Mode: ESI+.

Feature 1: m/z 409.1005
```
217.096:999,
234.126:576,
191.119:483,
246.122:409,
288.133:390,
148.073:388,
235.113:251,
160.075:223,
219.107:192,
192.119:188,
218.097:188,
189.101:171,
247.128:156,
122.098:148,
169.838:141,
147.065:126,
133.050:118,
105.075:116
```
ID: Ranked ion formulas (unconfirmed): C17H21N4O4S2+, score 0.09. Fragments with one fitting formula: 122.098 C8H12N+. Observed at 230 s.

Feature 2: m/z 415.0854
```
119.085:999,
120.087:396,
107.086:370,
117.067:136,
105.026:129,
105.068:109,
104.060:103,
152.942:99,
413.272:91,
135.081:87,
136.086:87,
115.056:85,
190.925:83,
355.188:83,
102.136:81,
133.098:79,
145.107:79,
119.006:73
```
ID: [M+H]+ of C14H13ClF6N6; best candidate, uncertain: Vorasidenib, CC(Nc1nc(NC(C)C(F)(F)F)nc(-c2cccc(Cl)n2)n1)C(F)(F)F. A better scan would help confirm this. Estimated probability 0.54. Observed at 322 s.
Candidates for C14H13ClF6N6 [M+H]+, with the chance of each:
Vorasidenib, CC(Nc1nc(NC(C)C(F)(F)F)nc(-c2cccc(Cl)n2)n1)C(F)(F)F (54%)
not listed (46%)

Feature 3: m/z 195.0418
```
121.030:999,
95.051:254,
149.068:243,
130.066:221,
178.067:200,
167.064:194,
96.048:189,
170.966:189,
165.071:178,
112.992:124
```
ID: [M+Na]+ of C11H8O2; best candidate, uncertain: Menadione, CC1=CC(=O)c2ccccc2C1=O. Some main peaks are unassigned, so the spectrum may be mixed. Observed at 326 s.

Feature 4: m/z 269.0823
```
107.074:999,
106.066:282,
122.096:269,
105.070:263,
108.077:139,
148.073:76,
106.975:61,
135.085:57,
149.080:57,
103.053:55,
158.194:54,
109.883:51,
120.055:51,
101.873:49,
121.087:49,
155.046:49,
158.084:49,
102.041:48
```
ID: Tentative composition C16H13O4+. A better scan would help confirm this. Some main peaks are unassigned, so the spectrum may be mixed. Observed at 330 s.

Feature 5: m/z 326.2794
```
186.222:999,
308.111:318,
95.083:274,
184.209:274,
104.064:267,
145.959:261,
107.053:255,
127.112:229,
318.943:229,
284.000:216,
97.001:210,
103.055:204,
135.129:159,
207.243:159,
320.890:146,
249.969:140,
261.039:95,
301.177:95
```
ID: Tentative composition C21H37NNa+. This ion alone may not settle the call. Observed at 372 s.

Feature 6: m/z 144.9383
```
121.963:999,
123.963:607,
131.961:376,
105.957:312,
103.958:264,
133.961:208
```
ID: Likely inorganic or metal-containing ion. Estimated probability 0.80. Observed at 459 s.

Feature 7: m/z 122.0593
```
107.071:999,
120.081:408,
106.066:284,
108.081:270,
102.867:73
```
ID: Tentative composition C7H8NO+. A better scan would help confirm this. Some main peaks are unassigned, so the spectrum may be mixed. Observed at 466 s.

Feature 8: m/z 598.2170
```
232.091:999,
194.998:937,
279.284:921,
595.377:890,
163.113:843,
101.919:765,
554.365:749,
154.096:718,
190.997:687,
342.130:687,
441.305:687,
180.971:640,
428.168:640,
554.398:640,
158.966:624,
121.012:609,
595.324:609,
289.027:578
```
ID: Tentative composition C27H36NO14+. A better scan would help confirm this. Observed at 480 s.

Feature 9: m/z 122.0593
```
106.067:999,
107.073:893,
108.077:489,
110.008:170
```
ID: Tentative composition C7H8NO+. A better scan would help confirm this. Some main peaks are unassigned, so the spectrum may be mixed. Observed at 487 s.

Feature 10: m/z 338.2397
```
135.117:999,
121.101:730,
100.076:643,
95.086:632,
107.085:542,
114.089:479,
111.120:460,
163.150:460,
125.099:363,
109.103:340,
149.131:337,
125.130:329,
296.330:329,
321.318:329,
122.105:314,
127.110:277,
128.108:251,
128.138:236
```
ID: Fragments with one fitting formula: 163.150 C12H19+, 109.103 C8H13+. Observed at 496 s.

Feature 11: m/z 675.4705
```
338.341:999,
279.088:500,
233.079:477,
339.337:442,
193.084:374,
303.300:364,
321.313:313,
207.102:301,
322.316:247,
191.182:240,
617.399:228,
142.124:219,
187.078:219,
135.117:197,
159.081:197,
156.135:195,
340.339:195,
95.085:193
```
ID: Unknown. Observed at 499 s.

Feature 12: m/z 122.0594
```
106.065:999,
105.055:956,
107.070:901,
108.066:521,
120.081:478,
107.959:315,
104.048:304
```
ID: Tentative composition C7H8NO+. Some main peaks are unassigned, so the spectrum may be mixed. Observed at 524 s.

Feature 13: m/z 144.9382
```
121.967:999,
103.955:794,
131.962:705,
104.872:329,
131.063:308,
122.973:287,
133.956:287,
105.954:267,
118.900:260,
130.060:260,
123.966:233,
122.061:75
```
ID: Likely inorganic or metal-containing ion. Estimated probability 0.80. Observed at 528 s.

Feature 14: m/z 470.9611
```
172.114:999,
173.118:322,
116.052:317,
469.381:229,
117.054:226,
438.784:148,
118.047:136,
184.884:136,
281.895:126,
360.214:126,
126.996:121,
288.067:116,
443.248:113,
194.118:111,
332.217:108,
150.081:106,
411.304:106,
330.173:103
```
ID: Fragments with one fitting formula: 117.054 C5H9O3+. Observed at 528 s.

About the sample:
Instrument: maXis
Study design: Spectral library of NIH Natural Product Library compounds, each acquired as a single pure compound at 10 µM in methanol by LC-MS/MS. There is no biological comparison; the runs serve as reference spectra.
Method: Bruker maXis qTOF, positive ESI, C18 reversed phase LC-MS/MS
Run type: standard
Material: natural product library compound MLS001158986
Data set: NIH Natural Products Library
Repository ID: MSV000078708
